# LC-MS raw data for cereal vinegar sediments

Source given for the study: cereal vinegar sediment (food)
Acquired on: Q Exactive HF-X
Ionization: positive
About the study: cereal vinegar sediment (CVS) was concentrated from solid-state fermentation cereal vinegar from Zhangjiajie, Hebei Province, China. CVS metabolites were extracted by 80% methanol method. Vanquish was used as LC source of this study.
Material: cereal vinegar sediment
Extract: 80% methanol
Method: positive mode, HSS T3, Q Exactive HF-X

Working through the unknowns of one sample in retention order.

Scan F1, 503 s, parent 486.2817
peak 214.1080 / 1.000 (C10H16NO4+)
peak 327.1927 / 0.871 (C16H27N2O5+)
peak 70.0659 / 0.263 (C4H8N+)
peak 468.2740 / 0.222 (C23H38N3O7+)
peak 86.0971 / 0.206 (C5H12N+)
peak 261.1607 / 0.154 (C15H21N2O2+)
peak 486.2815 / 0.128 (C23H40N3O8+ precursor)
peak 311.1772 / 0.122
peak 355.1892 / 0.112 (C17H27N2O6+)
peak 233.1658 / 0.105 (C14H21N2O+)
peak 309.1815 / 0.091 (C16H25N2O4+)
peak 392.2563 / 0.089 (C21H34N3O4+)
peak 72.0817 / 0.075 (C4H10N+)
peak 116.0710 / 0.067 (C5H10NO2+)
peak 120.0815 / 0.061 (C8H10N+)
peak 450.2610 / 0.052 (C23H36N3O6+)
peak 131.0495 / 0.052 (C9H7O+)
peak 293.1879 / 0.051 (C16H25N2O3+)
peak 196.0964 / 0.048
peak 81.0344 / 0.048 (C5H5O+)
peak 110.0717 / 0.041 (C5H8N3+)
peak 468.1597 / 0.040
Annotation?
Ion C23H40N3O8+, likely [M+H]+ of C23H39N3O8; structure open. Likely class: Carboxylic acids and derivatives.

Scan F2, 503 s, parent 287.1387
peak 287.1397 / 1.000 (C16H19N2O3+ precursor)
peak 214.1233 / 0.809 (C14H16NO+)
peak 241.0967 / 0.217
peak 269.0927 / 0.200
peak 70.0660 / 0.170 (C4H8N+)
peak 246.1335 / 0.156
peak 269.1353 / 0.155
peak 81.0339 / 0.137 (C5H5O+)
peak 269.0559 / 0.133
peak 86.0972 / 0.109 (C5H12N+)
peak 270.1140 / 0.107 (C16H16NO3+)
peak 192.0822 / 0.104 (C14H10N+)
peak 174.0714 / 0.096
peak 131.0496 / 0.092 (C9H7O+)
peak 242.1264 / 0.089
peak 178.1226 / 0.083 (C11H16NO+)
peak 72.0816 / 0.080 (C4H10N+)
peak 120.0812 / 0.079 (C8H10N+)
peak 200.1074 / 0.075 (C13H14NO+)
peak 154.1230 / 0.072
peak 224.1292 / 0.069
peak 84.0814 / 0.061 (C5H10N+)
Which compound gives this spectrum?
Tentative composition C16H19N2O3+.

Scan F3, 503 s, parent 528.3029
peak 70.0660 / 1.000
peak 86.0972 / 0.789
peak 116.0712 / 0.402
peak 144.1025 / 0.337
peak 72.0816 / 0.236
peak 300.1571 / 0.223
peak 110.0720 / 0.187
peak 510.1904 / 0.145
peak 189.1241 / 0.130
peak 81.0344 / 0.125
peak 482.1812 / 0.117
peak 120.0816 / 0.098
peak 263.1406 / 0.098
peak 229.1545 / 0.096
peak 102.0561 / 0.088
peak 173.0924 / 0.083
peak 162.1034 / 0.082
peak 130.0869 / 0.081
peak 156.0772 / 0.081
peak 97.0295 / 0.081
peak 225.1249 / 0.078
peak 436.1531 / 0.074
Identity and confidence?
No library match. No formula scored well. Small ions: 173.0924 C7H13N2O3+, 162.1034 C9H12N3+, 156.0772 C6H10N3O2+, 144.1025 C7H14NO2+, 130.0869 C6H12NO2+, 120.0816 C8H10N+, 116.0712 C5H10NO2+, 110.0720 C5H8N3+, 102.0561 C4H8NO2+, 86.0972 C5H12N+, 81.0344 C5H5O+, 72.0816 C4H10N+, 70.0660 C4H8N+.

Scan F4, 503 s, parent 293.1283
peak 183.0923 / 1.000 (C12H11N2+)
peak 111.0447 / 0.809 (C6H7O2+)
peak 275.1394 / 0.242
peak 132.0814 / 0.188 (C9H10N+)
peak 247.1445 / 0.142
peak 196.0951 / 0.138
peak 83.0499 / 0.111 (C5H7O+)
peak 138.0533 / 0.094
peak 86.0608 / 0.061 (C4H8NO+)
peak 275.1039 / 0.049
peak 184.0958 / 0.044
peak 70.0657 / 0.043 (C4H8N+)
peak 247.1110 / 0.043
peak 187.0592 / 0.040
peak 229.1340 / 0.040
peak 257.0993 / 0.036
peak 120.0810 / 0.034
peak 130.0868 / 0.034
peak 233.1284 / 0.032
peak 140.1073 / 0.031
peak 257.1303 / 0.031
peak 248.1283 / 0.030
Which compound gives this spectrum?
Tentative composition C18H17N2O2+.

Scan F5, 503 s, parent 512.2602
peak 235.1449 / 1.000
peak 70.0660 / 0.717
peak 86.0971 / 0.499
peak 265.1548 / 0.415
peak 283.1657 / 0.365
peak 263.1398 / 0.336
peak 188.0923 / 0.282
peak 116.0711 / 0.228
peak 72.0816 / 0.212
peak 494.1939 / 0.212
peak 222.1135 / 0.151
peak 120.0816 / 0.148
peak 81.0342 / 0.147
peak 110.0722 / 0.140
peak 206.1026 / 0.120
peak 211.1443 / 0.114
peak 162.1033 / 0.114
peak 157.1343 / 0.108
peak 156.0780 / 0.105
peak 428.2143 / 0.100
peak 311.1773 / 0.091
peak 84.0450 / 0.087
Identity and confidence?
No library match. Ranked ion formulas (unconfirmed): C24H38N3O9+, score 0.26. Small ions: 162.1033 C9H12N3+, 157.1343 C8H17N2O+, 120.0816 C8H10N+, 116.0711 C5H10NO2+, 86.0971 C5H12N+, 84.0450 C4H6NO+, 81.0342 C5H5O+, 72.0816 C4H10N+, 70.0660 C4H8N+.

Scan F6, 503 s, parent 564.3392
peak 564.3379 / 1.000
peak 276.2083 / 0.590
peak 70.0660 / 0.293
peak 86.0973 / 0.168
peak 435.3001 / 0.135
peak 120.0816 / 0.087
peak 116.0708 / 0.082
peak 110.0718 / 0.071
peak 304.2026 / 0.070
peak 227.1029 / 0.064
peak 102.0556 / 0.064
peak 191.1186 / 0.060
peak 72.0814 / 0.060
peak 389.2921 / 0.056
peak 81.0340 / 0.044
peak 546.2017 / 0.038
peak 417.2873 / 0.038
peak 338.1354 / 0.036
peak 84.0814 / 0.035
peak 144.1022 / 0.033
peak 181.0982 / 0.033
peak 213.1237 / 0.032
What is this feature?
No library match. Ranked ion formulas (unconfirmed): C28H46N5O7+, score 0.13. Precursor loses C5H7NO3 to 435.3001. Small ions: 144.1022 C7H14NO2+, 120.0816 C8H10N+, 116.0708 C5H10NO2+, 110.0718 C5H8N3+, 102.0556 C4H8NO2+, 86.0973 C5H12N+, 84.0814 C5H10N+, 81.0340 C5H5O+, 72.0814 C4H10N+, 70.0660 C4H8N+.

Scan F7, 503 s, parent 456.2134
peak 183.1499 / 1.000 (C10H19N2O+)
peak 70.0660 / 0.832 (C4H8N+)
peak 211.1449 / 0.362 (C11H19N2O2+)
peak 392.2173 / 0.315
peak 86.0972 / 0.264 (C5H12N+)
peak 263.1747 / 0.171
peak 189.1240 / 0.113 (C8H17N2O3+)
peak 384.2111 / 0.108
peak 268.1667 / 0.105 (C13H22N3O3+)
peak 246.1456 / 0.096 (C10H20N3O4+)
peak 132.1024 / 0.088 (C6H14NO2+)
peak 200.1286 / 0.070 (C10H18NO3+)
peak 116.0714 / 0.067 (C5H10NO2+)
peak 359.2303 / 0.066
peak 228.1357 / 0.066 (C10H18N3O3+)
peak 309.1795 / 0.065
peak 368.1624 / 0.054 (C20H22N3O4+)
peak 138.1159 / 0.054
peak 325.1887 / 0.051
peak 227.1036 / 0.049 (C10H15N2O4+)
peak 72.0816 / 0.046 (C4H10N+)
peak 81.0344 / 0.046 (C5H5O+)
Which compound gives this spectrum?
Tentative composition C24H30N3O6+.

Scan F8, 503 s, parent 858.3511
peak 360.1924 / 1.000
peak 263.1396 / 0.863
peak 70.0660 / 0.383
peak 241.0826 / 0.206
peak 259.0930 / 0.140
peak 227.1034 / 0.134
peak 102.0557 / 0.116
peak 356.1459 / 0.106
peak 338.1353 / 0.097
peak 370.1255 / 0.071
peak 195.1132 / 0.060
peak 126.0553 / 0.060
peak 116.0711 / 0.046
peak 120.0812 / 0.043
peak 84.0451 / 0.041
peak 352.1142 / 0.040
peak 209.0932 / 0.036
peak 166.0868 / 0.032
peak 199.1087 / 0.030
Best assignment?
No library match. No formula scored well. Small ions: 126.0553 C6H8NO2+, 102.0557 C4H8NO2+, 70.0660 C4H8N+.

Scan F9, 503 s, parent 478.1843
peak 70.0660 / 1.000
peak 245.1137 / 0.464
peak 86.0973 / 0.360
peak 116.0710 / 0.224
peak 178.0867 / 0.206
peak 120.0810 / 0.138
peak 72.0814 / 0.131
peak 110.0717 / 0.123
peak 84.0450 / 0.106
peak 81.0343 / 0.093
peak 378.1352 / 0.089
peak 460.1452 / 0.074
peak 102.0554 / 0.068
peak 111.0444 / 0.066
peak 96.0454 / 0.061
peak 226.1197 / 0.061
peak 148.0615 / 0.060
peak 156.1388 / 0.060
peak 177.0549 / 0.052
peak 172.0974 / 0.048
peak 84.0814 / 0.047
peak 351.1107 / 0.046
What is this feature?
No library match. Ranked ion formulas (unconfirmed): C19H32N3O9S+, score 0.08. Small ions: 156.1388 C9H18NO+, 148.0615 C5H10NO4+, 120.0810 C8H10N+, 116.0710 C5H10NO2+, 111.0444 C6H7O2+, 110.0717 C5H8N3+, 102.0554 C4H8NO2+, 96.0454 C5H6NO+, 86.0973 C5H12N+, 84.0450 C4H6NO+, 81.0343 C5H5O+, 72.0814 C4H10N+, 70.0660 C4H8N+.

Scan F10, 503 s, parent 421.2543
peak 86.0972 / 1.000 (C5H12N+)
peak 337.2129 / 0.920 (C18H29N2O4+)
peak 211.1447 / 0.543 (C11H19N2O2+)
peak 70.0659 / 0.526 (C4H8N+)
peak 230.1393 / 0.431 (C11H20NO4+)
peak 333.0953 / 0.400
peak 403.1263 / 0.381
peak 385.2322 / 0.335
peak 72.0816 / 0.280 (C4H10N+)
peak 120.0813 / 0.279 (C8H10N+)
peak 196.1324 / 0.235
peak 116.0704 / 0.198 (C5H10NO2+)
peak 262.1633 / 0.187
peak 178.0854 / 0.167
peak 363.0937 / 0.165
peak 146.1176 / 0.164 (C7H16NO2+)
peak 121.0649 / 0.163 (C8H9O+)
peak 110.0711 / 0.157
peak 164.1069 / 0.156 (C10H14NO+)
peak 81.0338 / 0.149 (C5H5O+)
peak 130.0860 / 0.148 (C6H12NO2+)
peak 398.1592 / 0.141
What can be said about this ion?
Tentative composition C19H37N2O8+. A better scan would help confirm this.

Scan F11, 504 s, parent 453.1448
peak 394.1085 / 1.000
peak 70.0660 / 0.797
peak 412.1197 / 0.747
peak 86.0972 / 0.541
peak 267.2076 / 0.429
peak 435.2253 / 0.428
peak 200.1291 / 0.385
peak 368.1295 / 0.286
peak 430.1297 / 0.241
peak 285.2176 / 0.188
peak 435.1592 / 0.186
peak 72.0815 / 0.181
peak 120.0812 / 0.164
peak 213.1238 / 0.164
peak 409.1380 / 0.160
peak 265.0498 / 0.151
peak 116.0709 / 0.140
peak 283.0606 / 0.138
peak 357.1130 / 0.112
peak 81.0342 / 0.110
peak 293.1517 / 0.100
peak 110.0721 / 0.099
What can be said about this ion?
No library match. Ranked ion formulas (unconfirmed): C27H21N2O5+, score 0.10. Small ions: 120.0812 C8H10N+, 116.0709 C5H10NO2+, 110.0721 C5H8N3+, 86.0972 C5H12N+, 81.0342 C5H5O+, 72.0815 C4H10N+, 70.0660 C4H8N+.

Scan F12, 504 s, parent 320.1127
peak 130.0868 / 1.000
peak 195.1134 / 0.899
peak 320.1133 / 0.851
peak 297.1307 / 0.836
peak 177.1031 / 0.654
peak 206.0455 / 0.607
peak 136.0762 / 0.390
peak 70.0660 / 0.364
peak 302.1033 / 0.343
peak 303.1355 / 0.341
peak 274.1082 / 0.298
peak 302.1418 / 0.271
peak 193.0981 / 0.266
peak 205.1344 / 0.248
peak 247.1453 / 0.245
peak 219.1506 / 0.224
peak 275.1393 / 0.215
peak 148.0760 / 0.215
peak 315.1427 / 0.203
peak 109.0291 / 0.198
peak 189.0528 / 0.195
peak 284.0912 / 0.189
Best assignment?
The ion is C16H18NO6+. A better scan would help confirm this.

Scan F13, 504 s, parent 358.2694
peak 86.0972 / 1.000 (C5H12N+)
peak 199.1811 / 0.516 (C11H23N2O+)
peak 70.0659 / 0.121 (C4H8N+)
peak 165.1027 / 0.111 (C9H13N2O+)
peak 245.1854 / 0.065
peak 72.0817 / 0.057 (C4H10N+)
peak 149.0603 / 0.053 (C9H9O2+)
peak 227.1762 / 0.052 (C12H23N2O2+)
peak 142.0503 / 0.042 (C6H8NO3+)
peak 81.0342 / 0.038
peak 340.1230 / 0.036
peak 200.1287 / 0.036
peak 116.0709 / 0.035
peak 341.1511 / 0.032
What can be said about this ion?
Ion C18H36N3O4+, likely [M+H]+ of C18H35N3O4; structure open.
Chance of each structure for C18H35N3O4 [M+H]+: Leu-leu-leu, CC(C)CC(N)C(=O)NC(CC(C)C)C(=O)NC(CC(C)C)C(=O)O, p=0.15 | Ile-Ile-Ile, CCC(C)C(N)C(=O)NC(C(=O)NC(C(=O)O)C(C)CC)C(C)CC, p=0.04 | something else, p=0.81

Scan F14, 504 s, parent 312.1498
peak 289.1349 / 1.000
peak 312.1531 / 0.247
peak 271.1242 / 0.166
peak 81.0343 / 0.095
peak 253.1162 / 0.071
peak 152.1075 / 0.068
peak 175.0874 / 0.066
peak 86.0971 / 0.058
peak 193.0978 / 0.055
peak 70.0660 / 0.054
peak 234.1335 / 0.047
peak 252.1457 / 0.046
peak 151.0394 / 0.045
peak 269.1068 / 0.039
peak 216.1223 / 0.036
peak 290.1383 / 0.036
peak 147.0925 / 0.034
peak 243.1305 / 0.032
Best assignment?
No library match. No formula scored well. Small ions: 152.1075 C9H14NO+, 86.0971 C5H12N+, 81.0343 C5H5O+, 70.0660 C4H8N+.

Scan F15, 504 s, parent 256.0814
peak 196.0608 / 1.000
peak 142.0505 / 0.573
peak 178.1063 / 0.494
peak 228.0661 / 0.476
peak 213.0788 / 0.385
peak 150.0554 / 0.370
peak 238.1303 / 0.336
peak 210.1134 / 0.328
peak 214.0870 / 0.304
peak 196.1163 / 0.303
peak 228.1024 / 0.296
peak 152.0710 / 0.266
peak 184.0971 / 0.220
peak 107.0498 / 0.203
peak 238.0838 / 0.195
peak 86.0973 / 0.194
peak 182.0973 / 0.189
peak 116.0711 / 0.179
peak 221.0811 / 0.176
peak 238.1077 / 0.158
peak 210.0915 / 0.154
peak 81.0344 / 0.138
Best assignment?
Ion C11H14NO6+, likely [M+H]+ of C11H13NO6; structure open.

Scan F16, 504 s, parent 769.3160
peak 396.1547 / 1.000
peak 70.0659 / 0.340 (C4H8N+)
peak 249.0855 / 0.104 (C10H14N2NaO4+)
peak 231.0752 / 0.088 (C10H12N2NaO3+)
peak 86.0972 / 0.080 (C5H12N+)
peak 110.0718 / 0.051 (C5H8N3+)
peak 116.0708 / 0.047 (C5H10NO2+)
peak 72.0815 / 0.037
peak 213.1241 / 0.036
peak 120.0813 / 0.035
peak 245.1122 / 0.035
peak 84.0452 / 0.033
peak 226.1196 / 0.033
peak 227.1030 / 0.032
Best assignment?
Tentative composition C38H46N6NaO10+. Another ion of the same compound would help confirm this.

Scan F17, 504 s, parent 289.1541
peak 289.1561 / 1.000 (C16H21N2O3+ precursor)
peak 243.1502 / 0.700 (C15H19N2O+)
peak 144.1024 / 0.460 (C7H14NO2+)
peak 158.0604 / 0.148 (C10H8NO+)
peak 130.0866 / 0.130 (C6H12NO2+)
peak 86.0971 / 0.113 (C5H12N+)
peak 126.0556 / 0.099 (C6H8NO2+)
peak 175.0872 / 0.096 (C10H11N2O+)
peak 156.1022 / 0.093 (C8H14NO2+)
peak 262.0716 / 0.085
peak 262.1079 / 0.083
peak 244.0957 / 0.082
peak 271.1092 / 0.074
peak 160.0758 / 0.065 (C10H10NO+)
peak 204.0662 / 0.064 (C11H10NO3+)
peak 142.0500 / 0.063 (C6H8NO3+)
peak 244.0611 / 0.063
peak 131.0495 / 0.058 (C9H7O+)
peak 220.0970 / 0.050 (C12H14NO3+)
peak 161.0599 / 0.049 (C10H9O2+)
peak 95.0499 / 0.047 (C6H7O+)
peak 257.0442 / 0.047
Identity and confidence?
Ion C16H21N2O3+, likely [M+H]+ of C16H20N2O3; structure open. A better scan would help confirm this.

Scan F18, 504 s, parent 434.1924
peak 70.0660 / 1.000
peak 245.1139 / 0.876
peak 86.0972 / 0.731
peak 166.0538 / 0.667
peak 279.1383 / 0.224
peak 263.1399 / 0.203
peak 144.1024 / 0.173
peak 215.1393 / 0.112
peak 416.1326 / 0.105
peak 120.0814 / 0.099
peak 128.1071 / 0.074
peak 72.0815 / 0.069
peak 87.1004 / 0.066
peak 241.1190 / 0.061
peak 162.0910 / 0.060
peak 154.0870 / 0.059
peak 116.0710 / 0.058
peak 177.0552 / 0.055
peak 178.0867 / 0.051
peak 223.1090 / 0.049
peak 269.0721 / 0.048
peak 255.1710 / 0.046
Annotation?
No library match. Ranked ion formulas (unconfirmed): C21H28N3O7+, score 0.47. Small ions: 154.0870 C8H12NO2+, 144.1024 C7H14NO2+, 120.0814 C8H10N+, 116.0710 C5H10NO2+, 86.0972 C5H12N+, 72.0815 C4H10N+, 70.0660 C4H8N+.

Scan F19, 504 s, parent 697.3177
peak 70.0659 / 1.000 (C4H8N+)
peak 213.1241 / 0.774 (C10H17N2O3+)
peak 217.1343 / 0.295 (C13H17N2O+)
peak 245.1118 / 0.283
peak 342.1676 / 0.232 (C15H24N3O6+)
peak 120.0811 / 0.176 (C8H10N+)
peak 169.1338 / 0.171 (C9H17N2O+)
peak 116.0713 / 0.125 (C5H10NO2+)
peak 86.0971 / 0.118 (C5H12N+)
peak 227.1031 / 0.118 (C10H15N2O4+)
peak 209.0934 / 0.087 (C10H13N2O3+)
peak 110.0715 / 0.081 (C5H8N3+)
peak 72.0815 / 0.075 (C4H10N+)
peak 337.1503 / 0.072 (C14H25O9+)
peak 197.1290 / 0.065 (C10H17N2O2+)
peak 102.0558 / 0.058 (C4H8NO2+)
peak 84.0451 / 0.057 (C4H6NO+)
peak 323.1976 / 0.053 (C17H27N2O4+)
peak 81.0341 / 0.051 (C5H5O+)
peak 181.0974 / 0.049 (C9H13N2O2+)
peak 241.0828 / 0.047 (C10H13N2O5+)
peak 183.1495 / 0.044 (C10H19N2O+)
What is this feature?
Tentative composition C34H45N6O10+.

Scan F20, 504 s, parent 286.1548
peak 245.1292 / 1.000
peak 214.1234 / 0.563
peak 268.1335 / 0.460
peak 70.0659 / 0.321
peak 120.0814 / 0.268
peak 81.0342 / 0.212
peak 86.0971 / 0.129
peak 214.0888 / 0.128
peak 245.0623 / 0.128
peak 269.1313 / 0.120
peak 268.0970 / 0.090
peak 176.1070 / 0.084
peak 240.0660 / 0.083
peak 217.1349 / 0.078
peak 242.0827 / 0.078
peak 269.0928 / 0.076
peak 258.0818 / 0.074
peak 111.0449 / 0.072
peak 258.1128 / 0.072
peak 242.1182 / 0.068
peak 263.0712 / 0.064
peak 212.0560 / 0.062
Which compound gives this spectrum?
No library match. No formula scored well. Small ions: 120.0814 C8H10N+, 111.0449 C6H7O2+, 86.0971 C5H12N+, 81.0342 C5H5O+, 70.0659 C4H8N+.

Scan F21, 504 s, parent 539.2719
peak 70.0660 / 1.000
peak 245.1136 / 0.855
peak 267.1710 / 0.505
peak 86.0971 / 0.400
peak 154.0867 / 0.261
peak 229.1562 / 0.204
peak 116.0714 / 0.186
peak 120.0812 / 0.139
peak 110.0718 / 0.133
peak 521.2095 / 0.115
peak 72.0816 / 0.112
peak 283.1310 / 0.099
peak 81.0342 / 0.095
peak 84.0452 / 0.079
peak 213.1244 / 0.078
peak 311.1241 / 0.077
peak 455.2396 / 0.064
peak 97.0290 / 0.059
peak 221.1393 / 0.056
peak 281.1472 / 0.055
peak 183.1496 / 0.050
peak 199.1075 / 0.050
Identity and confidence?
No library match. No formula scored well. Small ions: 154.0867 C8H12NO2+, 120.0812 C8H10N+, 116.0714 C5H10NO2+, 110.0718 C5H8N3+, 97.0290 C5H5O2+, 86.0971 C5H12N+, 84.0452 C4H6NO+, 81.0342 C5H5O+, 72.0816 C4H10N+, 70.0660 C4H8N+.

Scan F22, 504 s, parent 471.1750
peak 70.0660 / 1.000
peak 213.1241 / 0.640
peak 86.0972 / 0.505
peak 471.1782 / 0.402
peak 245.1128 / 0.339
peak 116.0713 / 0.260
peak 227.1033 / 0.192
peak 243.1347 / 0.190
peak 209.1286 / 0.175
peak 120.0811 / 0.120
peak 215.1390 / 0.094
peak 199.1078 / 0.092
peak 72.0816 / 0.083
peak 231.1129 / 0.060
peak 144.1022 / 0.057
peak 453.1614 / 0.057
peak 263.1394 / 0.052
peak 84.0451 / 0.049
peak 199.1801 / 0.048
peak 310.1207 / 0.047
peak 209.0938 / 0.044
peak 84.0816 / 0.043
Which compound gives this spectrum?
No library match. No formula scored well. Small ions: 144.1022 C7H14NO2+, 120.0811 C8H10N+, 116.0713 C5H10NO2+, 86.0972 C5H12N+, 72.0816 C4H10N+, 70.0660 C4H8N+.
